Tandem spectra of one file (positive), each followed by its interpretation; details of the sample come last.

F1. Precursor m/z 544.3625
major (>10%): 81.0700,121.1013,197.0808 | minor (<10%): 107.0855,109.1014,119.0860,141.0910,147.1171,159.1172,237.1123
Formula candidates: C32H50NO6+, score 0.84. Under C32H50NO6+: assigned ions: 237.1123 C13H17O4+, 197.0808 C10H13O4+, 159.1172 C12H15+, 147.1171 C11H15+, 141.0910 C8H13O2+, 121.1013 C9H13+, 119.0860 C9H11+, 109.1014 C8H13+, 107.0855 C8H11+, 81.0700 C6H9+. Retention 350 s.

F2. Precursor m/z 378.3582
major (>10%): 85.1014 [C6H13+],89.0598,133.0856,151.0964 [C6H15O4+],361.3310 [C21H45O4+ loss of NH3] | minor (<10%): 88.0905,353.2399
Tentatively 2-[2-(2-pentadecoxyethoxy)ethoxy]ethanol, CCCCCCCCCCCCCCCOCCOCCOCCO or a related isomer (C21H44O4, [M+NH4]+). Class: Organooxygen compounds. Estimated probability 0.66. Retention 350 s.
Ranked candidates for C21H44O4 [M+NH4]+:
- 2-[2-(2-pentadecoxyethoxy)ethoxy]ethanol, CCCCCCCCCCCCCCCOCCOCCOCCO, p=66%
- none of these, p=34%

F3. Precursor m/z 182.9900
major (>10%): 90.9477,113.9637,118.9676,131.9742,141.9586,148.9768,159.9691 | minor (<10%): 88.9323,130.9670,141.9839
Likely inorganic or metal-containing ion. Estimated probability 0.80. Retention 352 s.

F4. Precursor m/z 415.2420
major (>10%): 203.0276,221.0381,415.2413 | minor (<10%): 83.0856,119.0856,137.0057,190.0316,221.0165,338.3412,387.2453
Formula candidates: C24H35N2O2S+, score 0.23. Low-mass fragments fit 119.0856 C9H11+, 83.0856 C6H11+. Retention 353 s.

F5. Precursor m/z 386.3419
major (>10%): 105.0699 [C8H9+],122.0964 [C8H12N+],386.3419 [C26H44NO+ precursor] | minor (<10%): 81.0698,83.0857,95.0854,97.1010,109.1011,148.0756
A weak lead: FA 18:1 amide of phenethylamine, C26H43NO, [M+H]+. Estimated probability 0.54. Retention 355 s.

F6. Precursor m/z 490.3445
major (>10%): 291.1136 [C16H20O3P+ loss of C13H29N],305.1299 [C17H22O3P+ loss of C12H27N],347.1784 [C20H28O3P+ loss of C9H21N],361.1931 [C21H30O3P+ loss of C8H19N],417.2549 [C25H38O3P+ loss of C4H11N],473.3181 [C29H46O3P+ loss of NH3] | minor (<10%): 235.0520 [C12H12O3P+],249.0686 [C13H14O3P+],378.1941,403.2417
Best ion formula, uncertain: C29H49NO3P+. Class: Benzene and substituted derivatives. Estimated probability 0.78. Retention 358 s.
Ranked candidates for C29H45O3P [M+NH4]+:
- bis(2,4-ditert-butylphenyl) methyl phosphite, COP(Oc1ccc(C(C)(C)C)cc1C(C)(C)C)Oc1ccc(C(C)(C)C)cc1C(C)(C)C, p=30%
- CC(C)(C)c1ccc(OP(C)(=O)Oc2ccc(C(C)(C)C)cc2C(C)(C)C)c(C(C)(C)C)c1, p=11%
- none of these, p=59%

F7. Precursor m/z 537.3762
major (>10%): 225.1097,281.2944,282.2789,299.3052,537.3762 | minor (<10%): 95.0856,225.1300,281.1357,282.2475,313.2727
Best ion formula, uncertain: C29H54NaO7+. Retention 359 s.

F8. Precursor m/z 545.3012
major (>10%): 247.0866 [C16H11N2O+],291.0762 [C17H11N2O3+],527.2904 [C33H39N2O4+ loss of H2O],545.3013 [C33H41N2O5+ precursor] | minor (<10%): 219.0922 [C15H11N2+],262.0736,263.0810,265.0967,275.0814 [C17H11N2O2+],499.2957 [C32H39N2O3+ loss of CH2O2]
Best ion formula, uncertain: C33H41N2O5+. Estimated probability 0.77. Retention 359 s.

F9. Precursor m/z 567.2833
major (>10%): 247.0868 [C16H11N2O+],269.0679 [C16H10N2NaO+],291.0761 [C17H11N2O3+],313.0581 [C17H10N2NaO3+],567.2828 [C33H40N2NaO5+ precursor] | minor (<10%): 219.0932,283.2831,291.0461,311.3141,366.0617
Best ion formula, uncertain: C33H40N2NaO5+. Another ion of the same compound would help confirm this. Estimated probability 0.76. Retention 360 s.

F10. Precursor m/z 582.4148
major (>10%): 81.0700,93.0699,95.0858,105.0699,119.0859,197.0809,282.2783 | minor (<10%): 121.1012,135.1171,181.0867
Formula candidates: C36H56NO5+, score 0.84. Under C36H56NO5+: peaks explained: 282.2783 C18H36NO+, 197.0809 C10H13O4+, 181.0867 C10H13O3+, 135.1171 C10H15+, 121.1012 C9H13+, 119.0859 C9H11+, 105.0699 C8H9+, 95.0858 C7H11+, 93.0699 C7H9+, 81.0700 C6H9+. Retention 360 s.

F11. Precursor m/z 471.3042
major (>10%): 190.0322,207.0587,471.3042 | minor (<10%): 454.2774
Formula candidates: C28H43N2O2S+, score 0.37; C22H44N2NaO7+, score 0.13. Retention 360 s.

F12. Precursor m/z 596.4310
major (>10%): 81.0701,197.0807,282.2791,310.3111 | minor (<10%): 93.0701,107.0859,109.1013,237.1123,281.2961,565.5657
Low-mass fragments fit 109.1013 C8H13+, 107.0859 C8H11+, 93.0701 C7H9+, 81.0701 C6H9+. Retention 361 s.

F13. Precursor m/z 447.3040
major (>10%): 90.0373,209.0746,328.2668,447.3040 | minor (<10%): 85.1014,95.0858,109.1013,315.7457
Formula candidates: C26H43N2O2S+, score 0.36. Retention 362 s.

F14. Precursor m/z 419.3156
major (>10%): 85.1012 [C6H13+],149.0234 [C8H5O3+] | minor (<10%): 127.1477,167.0338,223.0361,413.7936
Tentatively Diisononyl phthalate, CC(C)CCCCCCOC(=O)c1ccccc1C(=O)OCCCCCCC(C)C or a related isomer (C26H42O4, [M+H]+). Estimated probability 0.52. Retention 364 s.
Ranked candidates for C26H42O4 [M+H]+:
- Diisononyl phthalate, CC(C)CCCCCCOC(=O)c1ccccc1C(=O)OCCCCCCC(C)C, p=52%
- Bis(3,5,5-trimethylhexyl) phthalate, CC(CCOC(=O)c1ccccc1C(=O)OCCC(C)CC(C)(C)C)CC(C)(C)C, p=6%
- Dinonyl phthalate, CCCCCCCCCOC(=O)c1ccccc1C(=O)OCCCCCCCCC, p=5%
- none of these, p=37%

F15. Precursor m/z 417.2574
major (>10%): 203.0274 [C10H7N2OS+],221.0381,417.2573 [C24H37N2O2S+ precursor] | minor (<10%): 137.0056 [C7H5OS+],175.0324 [C9H7N2S+],176.0172,190.0323 [C10H8NOS+],204.0116,389.2624 [C23H37N2OS+ loss of CO],399.2457 [C24H35N2OS+ loss of H2O]
Ion C24H37N2O2S+, likely [M+H]+ of C24H36N2O2S; structure open. Estimated probability 0.87. Retention 365 s.

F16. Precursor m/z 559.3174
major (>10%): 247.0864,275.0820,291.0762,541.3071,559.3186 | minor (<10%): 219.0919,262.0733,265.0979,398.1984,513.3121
Formula candidates: C34H43N2O5+, score 0.74. Top candidate: [M+H]+ of C34H42N2O5. Under C34H43N2O5+: main product ions: 541.3071 C34H41N2O4+, 291.0762 C17H11N2O3+, 275.0820 C17H11N2O2+, 247.0864 C16H11N2O+, 219.0919 C15H11N2+. Mass differences fit H2O to 541.3071. Retention 368 s.

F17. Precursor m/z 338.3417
major (>10%): 81.0700 [C6H9+],83.0857 [C6H11+],95.0856 [C7H11+],97.1013 [C7H13+],111.1167 [C8H15+],121.1013 [C9H13+],135.1170 [C10H15+],303.3055 [C22H39+ loss of H2O + NH3],321.3147 [C22H41O+ loss of NH3],338.3416 [C22H44NO+ precursor]
Ion C22H44NO+, likely [M+H]+ of C22H43NO; structure open. Class: Fatty Acyls. Estimated probability 0.97. Retention 370 s.

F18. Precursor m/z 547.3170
major (>10%): 247.0866 [C16H11N2O+],275.0813 [C17H11N2O2+],291.0760 [C17H11N2O3+],547.3166 [C33H43N2O5+ precursor] | minor (<10%): 219.0916 [C15H11N2+],262.0735,501.3107,529.3046 [C33H41N2O4+ loss of H2O]
Best ion formula, uncertain: C33H43N2O5+. Estimated probability 0.66. Retention 373 s.

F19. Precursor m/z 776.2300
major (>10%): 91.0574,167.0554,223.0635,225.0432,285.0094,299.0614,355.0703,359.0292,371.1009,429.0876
Likely siloxane background ion. Estimated probability 0.95. Retention 375 s.

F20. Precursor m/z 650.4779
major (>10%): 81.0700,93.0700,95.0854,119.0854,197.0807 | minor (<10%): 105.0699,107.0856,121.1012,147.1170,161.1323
Formula candidates: C41H64NO5+, score 0.64; C34H69NO8P+, score 0.08. Under C41H64NO5+: peaks explained: 197.0807 C10H13O4+, 161.1323 C12H17+, 147.1170 C11H15+, 121.1012 C9H13+, 119.0854 C9H11+, 107.0856 C8H11+, 105.0699 C8H9+, 95.0854 C7H11+, 93.0700 C7H9+, 81.0700 C6H9+. Retention 385 s.

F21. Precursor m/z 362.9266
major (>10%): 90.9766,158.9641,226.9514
Likely salt cluster ion: C5H5O10Na6+. Estimated probability 0.94. Retention 387 s.

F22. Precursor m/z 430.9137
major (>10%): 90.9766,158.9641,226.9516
Likely salt cluster ion: C6H6O12Na7+. Estimated probability 0.84. Retention 392 s.

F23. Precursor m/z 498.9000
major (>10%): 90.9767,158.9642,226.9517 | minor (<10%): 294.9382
Likely salt cluster ion: C7H3O10F6Na6+. Estimated probability 0.96. Retention 393 s.

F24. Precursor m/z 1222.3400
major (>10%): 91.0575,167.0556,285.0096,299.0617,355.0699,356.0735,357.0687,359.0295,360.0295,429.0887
Likely siloxane background ion. Estimated probability 0.95. Retention 405 s.

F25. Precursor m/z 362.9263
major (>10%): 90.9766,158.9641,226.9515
Likely inorganic or metal-containing ion. Estimated probability 0.80. Retention 407 s.

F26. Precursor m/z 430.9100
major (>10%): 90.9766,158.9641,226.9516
Likely inorganic or metal-containing ion. Estimated probability 0.80. Retention 410 s.

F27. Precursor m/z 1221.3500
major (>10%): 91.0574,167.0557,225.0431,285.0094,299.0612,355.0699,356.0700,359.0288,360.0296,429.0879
Likely siloxane background ion. Estimated probability 0.95. Retention 410 s.

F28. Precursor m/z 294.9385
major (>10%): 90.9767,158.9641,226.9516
Likely inorganic or metal-containing ion. Estimated probability 0.80. Retention 412 s.

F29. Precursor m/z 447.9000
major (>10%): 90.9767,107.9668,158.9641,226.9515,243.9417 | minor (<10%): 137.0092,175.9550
Likely inorganic or metal-containing ion. Estimated probability 0.80. Retention 420 s.

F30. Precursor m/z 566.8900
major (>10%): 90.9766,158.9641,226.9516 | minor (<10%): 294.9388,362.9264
Likely inorganic or metal-containing ion. Estimated probability 0.80. Retention 429 s.

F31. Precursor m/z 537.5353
major (>10%): 281.2948 [C18H37N2+],282.2789 [C18H36NO+],299.3053 [C18H39N2O+] | minor (<10%): 537.5361 [C34H69N2O2+ precursor]
Likely N-[2-(hexadecanoylamino)ethyl]hexadecanamide, CCCCCCCCCCCCCCCC(=O)NCCNC(=O)CCCCCCCCCCCCCCC or a close isomer (C34H68N2O2, [M+H]+). Class: Fatty Acyls. Estimated probability 0.73. Retention 430 s.
Ranked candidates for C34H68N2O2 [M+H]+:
- N-[2-(hexadecanoylamino)ethyl]hexadecanamide, CCCCCCCCCCCCCCCC(=O)NCCNC(=O)CCCCCCCCCCCCCCC, p=73%
- 2-hexyl-N-[2-(2-hexyldecanoylamino)ethyl]decanamide, CCCCCCCCC(CCCCCC)C(=O)NCCNC(=O)C(CCCCCC)CCCCCCCC, p=4%
- none of these, p=23%

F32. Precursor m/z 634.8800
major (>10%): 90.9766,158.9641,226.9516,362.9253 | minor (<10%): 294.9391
Likely inorganic or metal-containing ion. Estimated probability 0.80. Retention 437 s.

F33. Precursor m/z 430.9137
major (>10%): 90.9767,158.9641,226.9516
Likely salt cluster ion: C6H6O12Na7+. Estimated probability 0.84. Retention 451 s.

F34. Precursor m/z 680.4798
major (>10%): 327.0779 [C18H16O4P+],383.1414 [C22H24O4P+],439.2042 [C26H32O4P+],495.2662 [C30H40O4P+ loss of C12H27N],551.3276 [C34H48O4P+ loss of C8H19N],607.3906 [C38H56O4P+ loss of C4H11N],663.4557 [C42H64O4P+ loss of NH3] | minor (<10%): 268.9998,395.3086,495.1979
Likely Tris(2,4-di-tert-butylphenyl)phosphate, CC(C)(C)c1ccc(OP(=O)(Oc2ccc(C(C)(C)C)cc2C(C)(C)C)Oc2ccc(C(C)(C)C)cc2C(C)(C)C)c(C(C)(C)C)c1 (C42H63O4P, [M+NH4]+). Class: Organic phosphoric acids and derivatives. Estimated probability 0.84. Retention 451 s.
Ranked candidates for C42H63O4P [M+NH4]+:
- Tris(2,4-di-tert-butylphenyl)phosphate, CC(C)(C)c1ccc(OP(=O)(Oc2ccc(C(C)(C)C)cc2C(C)(C)C)Oc2ccc(C(C)(C)C)cc2C(C)(C)C)c(C(C)(C)C)c1, p=84%
- none of these, p=16%

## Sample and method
Source: Pseudomonas chlororaphis
Mass spectrometer: Q Exactive
Sample: genotype: wild type; medium: LB agar; time: 96 h
Project: Pseud Bac timecourse 2
